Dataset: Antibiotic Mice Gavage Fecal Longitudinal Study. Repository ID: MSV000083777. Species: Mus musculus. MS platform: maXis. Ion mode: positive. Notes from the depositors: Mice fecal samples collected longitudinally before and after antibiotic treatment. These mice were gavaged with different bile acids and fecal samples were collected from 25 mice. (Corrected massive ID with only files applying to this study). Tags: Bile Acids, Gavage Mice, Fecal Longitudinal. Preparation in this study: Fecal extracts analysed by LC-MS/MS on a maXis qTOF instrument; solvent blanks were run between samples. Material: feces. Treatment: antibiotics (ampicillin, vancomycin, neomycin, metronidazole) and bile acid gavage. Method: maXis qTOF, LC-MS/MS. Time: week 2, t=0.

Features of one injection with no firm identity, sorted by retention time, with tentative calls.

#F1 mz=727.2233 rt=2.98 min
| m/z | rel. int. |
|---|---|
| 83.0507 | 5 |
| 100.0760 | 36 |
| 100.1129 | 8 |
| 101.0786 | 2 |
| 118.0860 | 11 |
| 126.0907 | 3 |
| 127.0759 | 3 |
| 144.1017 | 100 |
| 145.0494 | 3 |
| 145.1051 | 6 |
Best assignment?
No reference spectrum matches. No formula scored well. By mass alone: 144.1017 C7H14NO2+, 118.0860 C5H12NO2+, 100.0760 C5H10NO+.

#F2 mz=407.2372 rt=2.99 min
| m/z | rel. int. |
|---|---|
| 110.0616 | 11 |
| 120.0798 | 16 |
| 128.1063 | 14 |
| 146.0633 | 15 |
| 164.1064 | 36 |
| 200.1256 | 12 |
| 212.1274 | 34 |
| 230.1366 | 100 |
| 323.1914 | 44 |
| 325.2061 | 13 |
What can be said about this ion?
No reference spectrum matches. No formula scored well.

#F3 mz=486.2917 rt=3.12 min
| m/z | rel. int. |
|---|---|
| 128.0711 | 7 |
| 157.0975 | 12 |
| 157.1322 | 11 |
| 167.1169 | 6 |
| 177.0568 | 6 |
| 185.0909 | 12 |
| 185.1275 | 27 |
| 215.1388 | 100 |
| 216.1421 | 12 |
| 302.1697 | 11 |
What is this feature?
C22H40N5O7+; most likely C22H39N5O7 as [M+H]+. No structure assigned. Likely class: Polypeptides. This scan alone may not settle the call.
Possible structures for C22H39N5O7 [M+H]+ (probability): CC(C)CC(N)C(=O)NC(C)C(=O)NC(CO)C(=O)N1CCCC1C(=O)NC(C(=O)O)C(C)C (in silico), p=7%; CC(C)CC(NC(=O)C(C)N)C(=O)NC(CO)C(=O)N1CCCC1C(=O)NC(C(=O)O)C(C)C (in silico), p=3%; something else, p=90%
Peaks: m/z 128.0711 C6H10NO2+; m/z 157.0975 C7H13N2O2+; m/z 167.1169 C9H15N2O+; m/z 185.0909 C6H11N5O2+•; m/z 185.1275 C9H17N2O2+; m/z 215.1388 C10H19N2O3+; m/z 302.1697 C13H24N3O5+

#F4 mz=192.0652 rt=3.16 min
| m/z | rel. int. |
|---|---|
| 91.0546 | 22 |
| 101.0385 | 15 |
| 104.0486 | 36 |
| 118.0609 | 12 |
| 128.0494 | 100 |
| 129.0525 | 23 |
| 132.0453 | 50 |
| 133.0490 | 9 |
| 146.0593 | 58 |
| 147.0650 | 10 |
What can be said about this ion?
[M+H]+ of C10H9NO3, probably (2-oxo-2,3-dihydro-1H-indol-3-yl)acetic acid, O=C(O)CC1C(O)=Nc2ccccc21. Likely class: Indoles and derivatives.
Possible structures for C10H9NO3 [M+H]+ (probability): (2-oxo-2,3-dihydro-1H-indol-3-yl)acetic acid, O=C(O)CC1C(O)=Nc2ccccc21, p=85%; something else, p=15%
Peaks: m/z 91.0546 C7H7+ benzyl/tropylium; m/z 101.0385 C8H5+ loss of C2H5NO3; m/z 104.0486 C7H6N+ loss of C3H4O3; m/z 128.0494 C9H6N+ loss of CH2O2 + H2O; m/z 132.0453 C8H6NO+ loss of C2H4O2; m/z 146.0593 C9H8NO+ loss of CH2O2

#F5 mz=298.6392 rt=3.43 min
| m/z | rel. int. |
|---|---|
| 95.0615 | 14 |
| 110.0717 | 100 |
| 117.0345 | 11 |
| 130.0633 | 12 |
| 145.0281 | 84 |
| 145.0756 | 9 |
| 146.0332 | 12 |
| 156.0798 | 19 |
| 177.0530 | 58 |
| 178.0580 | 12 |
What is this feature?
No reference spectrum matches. No formula scored well.

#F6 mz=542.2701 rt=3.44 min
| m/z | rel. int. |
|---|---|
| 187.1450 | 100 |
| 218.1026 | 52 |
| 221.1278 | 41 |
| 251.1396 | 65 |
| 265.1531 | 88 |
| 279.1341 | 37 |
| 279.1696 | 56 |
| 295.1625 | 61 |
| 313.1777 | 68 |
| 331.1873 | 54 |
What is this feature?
C25H40N3O10+; most likely C25H39N3O10 as [M+H]+. No structure assigned. Likely class: Carboxylic acids and derivatives.
Possible structures for C25H39N3O10 [M+H]+ (probability): CC(C)CC(NC(=O)C(NCC(=O)C(O)C(O)C(O)CO)C(C)O)C(=O)NC(Cc1ccccc1)C(=O)O (in silico), p=18%; CCC(C)C(NC(=O)C(NCC(=O)C(O)C(O)C(O)CO)C(C)O)C(=O)NC(Cc1ccccc1)C(=O)O (in silico), p=3%; something else, p=79%
Peaks: m/z 218.1026 C9H16NO5+; m/z 221.1278 C12H17N2O2+; m/z 251.1396 C13H19N2O3+; m/z 279.1341 C14H19N2O4+; m/z 279.1696 C15H23N2O3+; m/z 313.1777 C18H23N3O2+•; m/z 331.1873 C15H27N2O6+

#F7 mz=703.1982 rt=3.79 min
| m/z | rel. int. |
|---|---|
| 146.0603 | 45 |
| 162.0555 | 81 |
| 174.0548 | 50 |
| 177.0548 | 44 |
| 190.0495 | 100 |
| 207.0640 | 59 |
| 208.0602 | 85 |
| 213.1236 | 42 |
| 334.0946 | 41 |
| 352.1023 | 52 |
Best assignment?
Possibly a dimer of the ion at 352.1023. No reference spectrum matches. No formula scored well.

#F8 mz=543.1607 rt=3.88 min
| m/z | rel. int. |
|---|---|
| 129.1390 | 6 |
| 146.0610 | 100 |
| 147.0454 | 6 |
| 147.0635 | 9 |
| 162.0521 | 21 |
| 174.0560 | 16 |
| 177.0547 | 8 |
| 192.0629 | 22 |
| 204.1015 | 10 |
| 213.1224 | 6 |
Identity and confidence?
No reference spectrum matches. No formula scored well. By mass alone: 129.1390 C7H17N2+.

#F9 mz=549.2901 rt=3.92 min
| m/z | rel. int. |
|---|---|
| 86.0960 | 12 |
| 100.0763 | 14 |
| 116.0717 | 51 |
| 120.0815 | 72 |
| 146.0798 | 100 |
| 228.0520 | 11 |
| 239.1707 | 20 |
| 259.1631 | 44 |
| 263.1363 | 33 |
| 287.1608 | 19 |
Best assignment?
Best ion formula, uncertain: C27H41N4O8+.
Peaks: m/z 86.0960 C5H12N+; m/z 100.0763 C5H10NO+; m/z 120.0815 C8H10N+; m/z 228.0520 C12H8N2O3+•; m/z 239.1707 C8H23N4O4+; m/z 287.1608 C13H23N2O5+

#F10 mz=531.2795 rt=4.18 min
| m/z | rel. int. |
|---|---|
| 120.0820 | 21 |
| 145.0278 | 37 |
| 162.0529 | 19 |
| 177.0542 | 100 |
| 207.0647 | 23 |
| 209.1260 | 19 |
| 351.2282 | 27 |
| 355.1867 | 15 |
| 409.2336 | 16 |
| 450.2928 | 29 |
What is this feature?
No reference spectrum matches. No formula scored well.

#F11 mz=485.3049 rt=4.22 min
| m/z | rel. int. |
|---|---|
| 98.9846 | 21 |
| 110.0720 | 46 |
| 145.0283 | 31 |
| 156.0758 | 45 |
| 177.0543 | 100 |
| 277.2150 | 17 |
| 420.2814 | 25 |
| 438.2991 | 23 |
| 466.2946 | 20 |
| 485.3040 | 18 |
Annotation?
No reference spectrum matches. No formula scored well.

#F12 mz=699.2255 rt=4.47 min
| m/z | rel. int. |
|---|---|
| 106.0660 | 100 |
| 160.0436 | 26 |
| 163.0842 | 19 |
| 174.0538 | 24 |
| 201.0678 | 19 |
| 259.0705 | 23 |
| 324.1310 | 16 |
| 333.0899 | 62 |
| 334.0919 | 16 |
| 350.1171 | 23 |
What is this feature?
Likely CC1(C)SC(C(NC(=O)C(N)c2ccccc2)C(=O)NC(C(=O)NC2C(=O)N3C2SC(C)(C)C3C(=O)O)c2ccccc2)NC1C(=O)O or a close isomer (C32H38N6O8S2, [M+H]+). Likely class: Peptidomimetics.
Possible structures for C32H38N6O8S2 [M+H]+ (probability): CC1(C)SC(C(NC(=O)C(N)c2ccccc2)C(=O)NC(C(=O)NC2C(=O)N3C2SC(C)(C)C3C(=O)O)c2ccccc2)NC1C(=O)O, p=75%; something else, p=25%
Peaks: m/z 106.0660 C7H8N+; m/z 201.0678 C6H11N5OS+•

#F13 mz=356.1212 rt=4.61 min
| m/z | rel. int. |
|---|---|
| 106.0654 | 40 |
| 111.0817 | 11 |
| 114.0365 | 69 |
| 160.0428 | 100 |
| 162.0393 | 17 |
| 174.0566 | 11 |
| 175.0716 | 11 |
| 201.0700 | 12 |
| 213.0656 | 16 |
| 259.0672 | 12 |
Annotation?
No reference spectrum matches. No formula scored well. By mass alone: 106.0654 C7H8N+.

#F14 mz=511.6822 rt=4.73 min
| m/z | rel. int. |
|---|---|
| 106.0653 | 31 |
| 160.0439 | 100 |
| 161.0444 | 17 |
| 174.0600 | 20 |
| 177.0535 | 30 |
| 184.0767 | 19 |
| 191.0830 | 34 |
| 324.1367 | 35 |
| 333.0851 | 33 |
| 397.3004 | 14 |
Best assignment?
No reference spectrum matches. No formula scored well. By mass alone: 106.0653 C7H8N+.

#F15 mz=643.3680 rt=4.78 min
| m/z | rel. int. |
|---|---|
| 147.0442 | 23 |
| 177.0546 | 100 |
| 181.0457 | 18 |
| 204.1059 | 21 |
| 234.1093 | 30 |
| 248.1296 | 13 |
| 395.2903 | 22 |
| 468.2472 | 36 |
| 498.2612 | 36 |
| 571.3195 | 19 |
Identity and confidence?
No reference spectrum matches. No formula scored well.

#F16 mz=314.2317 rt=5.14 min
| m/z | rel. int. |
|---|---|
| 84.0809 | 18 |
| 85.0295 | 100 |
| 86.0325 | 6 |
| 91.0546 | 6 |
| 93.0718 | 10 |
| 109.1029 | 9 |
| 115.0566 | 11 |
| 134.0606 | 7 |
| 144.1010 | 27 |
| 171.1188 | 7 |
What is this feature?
Best ion formula, uncertain: C17H32NO4+.

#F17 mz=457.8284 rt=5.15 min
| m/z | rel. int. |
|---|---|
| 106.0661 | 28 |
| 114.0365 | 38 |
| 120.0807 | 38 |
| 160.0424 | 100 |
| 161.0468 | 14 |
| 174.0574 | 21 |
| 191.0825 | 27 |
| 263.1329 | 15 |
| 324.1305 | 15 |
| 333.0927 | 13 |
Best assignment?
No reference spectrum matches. No formula scored well. By mass alone: 120.0807 C8H10N+.

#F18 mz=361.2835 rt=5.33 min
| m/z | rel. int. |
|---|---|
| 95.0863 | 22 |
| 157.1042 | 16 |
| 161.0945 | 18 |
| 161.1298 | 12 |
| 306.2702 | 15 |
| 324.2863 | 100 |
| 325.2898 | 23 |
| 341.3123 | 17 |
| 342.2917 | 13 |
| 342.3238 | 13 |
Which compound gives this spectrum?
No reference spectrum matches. No formula scored well.

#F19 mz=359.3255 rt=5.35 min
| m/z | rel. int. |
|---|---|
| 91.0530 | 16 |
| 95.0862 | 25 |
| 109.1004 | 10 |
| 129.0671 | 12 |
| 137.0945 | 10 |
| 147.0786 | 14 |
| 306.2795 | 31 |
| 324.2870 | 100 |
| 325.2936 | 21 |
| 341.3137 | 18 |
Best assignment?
Best ion formula, uncertain: C20H43N2O3+. The call may need more than this one scan.

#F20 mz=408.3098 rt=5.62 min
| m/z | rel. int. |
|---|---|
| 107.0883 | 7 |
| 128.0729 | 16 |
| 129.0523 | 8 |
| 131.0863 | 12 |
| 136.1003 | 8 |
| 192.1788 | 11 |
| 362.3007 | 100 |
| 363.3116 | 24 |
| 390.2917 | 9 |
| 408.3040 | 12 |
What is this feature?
Best ion formula, uncertain: C24H42NO4+.

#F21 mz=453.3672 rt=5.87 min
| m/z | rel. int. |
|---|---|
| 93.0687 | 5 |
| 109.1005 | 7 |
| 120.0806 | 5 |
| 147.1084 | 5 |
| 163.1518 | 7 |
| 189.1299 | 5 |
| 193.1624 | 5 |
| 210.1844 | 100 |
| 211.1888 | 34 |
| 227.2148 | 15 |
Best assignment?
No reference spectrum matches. No formula scored well. By mass alone: 120.0806 C8H10N+, 109.1005 C8H13+.

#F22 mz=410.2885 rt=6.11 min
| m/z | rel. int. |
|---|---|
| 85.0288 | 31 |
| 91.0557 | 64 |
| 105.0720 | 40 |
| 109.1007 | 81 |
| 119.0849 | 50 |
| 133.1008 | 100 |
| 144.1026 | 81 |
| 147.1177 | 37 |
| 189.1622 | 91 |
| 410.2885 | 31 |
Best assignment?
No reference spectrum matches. No formula scored well. By mass alone: 133.1008 C10H13+, 119.0849 C9H11+, 109.1007 C8H13+, 85.0288 C4H5O2+.

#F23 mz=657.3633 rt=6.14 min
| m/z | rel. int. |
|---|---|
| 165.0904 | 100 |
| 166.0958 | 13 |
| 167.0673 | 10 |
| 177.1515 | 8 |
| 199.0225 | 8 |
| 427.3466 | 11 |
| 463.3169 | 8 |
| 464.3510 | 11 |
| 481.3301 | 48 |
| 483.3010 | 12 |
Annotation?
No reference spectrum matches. No formula scored well. Mass differences fit C6H8O6 to 481.3301.

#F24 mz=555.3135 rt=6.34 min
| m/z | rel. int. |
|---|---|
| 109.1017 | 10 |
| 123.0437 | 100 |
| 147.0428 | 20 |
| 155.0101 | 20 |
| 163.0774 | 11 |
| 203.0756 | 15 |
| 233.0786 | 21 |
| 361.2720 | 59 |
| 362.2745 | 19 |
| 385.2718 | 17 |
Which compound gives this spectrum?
Best ion formula, uncertain: C27H48NaO10+.
Peaks: m/z 109.1017 C8H13+; m/z 123.0437 C7H7O2+; m/z 233.0786 C11H14NaO4+; m/z 385.2718 C23H38NaO3+

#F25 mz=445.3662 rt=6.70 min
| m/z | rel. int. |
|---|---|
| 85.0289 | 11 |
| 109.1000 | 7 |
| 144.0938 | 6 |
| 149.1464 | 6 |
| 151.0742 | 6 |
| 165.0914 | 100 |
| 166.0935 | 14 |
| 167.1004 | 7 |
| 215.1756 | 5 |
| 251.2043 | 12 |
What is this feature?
Best ion formula, uncertain: C29H49O3+. This scan alone may not settle the call.
Peaks: m/z 85.0289 C4H5O2+; m/z 165.0914 C10H13O2+

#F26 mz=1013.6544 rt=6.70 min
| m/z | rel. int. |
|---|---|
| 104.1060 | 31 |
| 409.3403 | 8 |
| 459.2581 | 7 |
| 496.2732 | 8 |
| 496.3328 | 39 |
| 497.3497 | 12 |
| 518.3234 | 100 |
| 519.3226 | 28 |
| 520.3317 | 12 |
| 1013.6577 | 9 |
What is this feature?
Best ion formula, uncertain: C48H100N2NaO14P2+.
Peaks: m/z 104.1060 C5H14NO+; m/z 409.3403 C22H46N2NaO3+; m/z 1013.6577 precursor

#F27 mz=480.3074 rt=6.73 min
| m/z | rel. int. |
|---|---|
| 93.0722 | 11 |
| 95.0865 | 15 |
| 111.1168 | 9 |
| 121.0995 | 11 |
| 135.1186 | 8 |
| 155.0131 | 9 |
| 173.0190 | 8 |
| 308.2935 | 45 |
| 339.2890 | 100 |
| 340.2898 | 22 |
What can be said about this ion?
Ion formula C23H47NO7P+; adduct and structure open. Likely class: Glycerophospholipids. This scan alone may not settle the call.
Peaks: m/z 111.1168 C8H15+; m/z 308.2935 C20H38NO+; m/z 339.2890 C21H39O3+

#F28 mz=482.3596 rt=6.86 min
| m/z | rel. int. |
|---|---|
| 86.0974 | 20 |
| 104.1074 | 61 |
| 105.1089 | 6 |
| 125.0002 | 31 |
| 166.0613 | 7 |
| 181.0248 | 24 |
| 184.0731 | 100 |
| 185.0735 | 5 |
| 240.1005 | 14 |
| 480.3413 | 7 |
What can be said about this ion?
Likely the lipid LPC O-16:0 (C24H52NO6P, [M+H]+).
Peaks: m/z 104.1074 C5H14NO+; m/z 125.0002 C2H6O4P+; m/z 184.0731 C5H15NO4P+

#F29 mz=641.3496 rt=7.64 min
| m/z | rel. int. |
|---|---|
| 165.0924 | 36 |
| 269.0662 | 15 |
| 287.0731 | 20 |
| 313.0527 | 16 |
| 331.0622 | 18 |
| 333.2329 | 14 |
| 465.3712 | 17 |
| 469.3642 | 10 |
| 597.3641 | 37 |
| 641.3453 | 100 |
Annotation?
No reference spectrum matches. No formula scored well.

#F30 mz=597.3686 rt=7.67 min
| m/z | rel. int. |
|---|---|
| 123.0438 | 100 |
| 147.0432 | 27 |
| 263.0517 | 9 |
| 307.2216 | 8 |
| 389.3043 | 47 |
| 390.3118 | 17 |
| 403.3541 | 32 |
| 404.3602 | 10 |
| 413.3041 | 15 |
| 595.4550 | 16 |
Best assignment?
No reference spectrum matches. No formula scored well. By mass alone: 123.0438 C7H7O2+.
